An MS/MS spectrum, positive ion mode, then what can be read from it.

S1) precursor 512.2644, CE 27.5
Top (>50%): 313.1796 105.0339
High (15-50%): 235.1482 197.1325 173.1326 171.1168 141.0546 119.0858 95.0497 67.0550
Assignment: Ion formula probably C29H38NO7+. (p = 0.81).
Candidates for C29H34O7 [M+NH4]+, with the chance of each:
- 0.09 CC(=O)OC1C(OC(=O)c2ccccc2)C(C)(O)C(C)(C=CC2=CC(=O)OC2)C2CCC=C(C)C12C
- 0.07 Malayenolide B, CC(=O)OC1CC2OC2(C)C2CC3=C(C)C(=O)OC3C=C(C)CCC(OC(=O)c3ccccc3)C12C
- 0.84 none of these
Peak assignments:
- 313.1796 C20H25O3+
- 235.1482 C18H19+
- 197.1325 C15H17+
- 173.1326 C13H17+
- 171.1168 C13H15+
- 141.0546 C7H9O3+
- 119.0858 C9H11+
- 105.0339 C7H5O+
- 95.0497 C6H7O+
- 67.0550 C5H7+

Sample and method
Organism listed for the study: Scutellaria barbata
Acquired on: Q Exactive
Data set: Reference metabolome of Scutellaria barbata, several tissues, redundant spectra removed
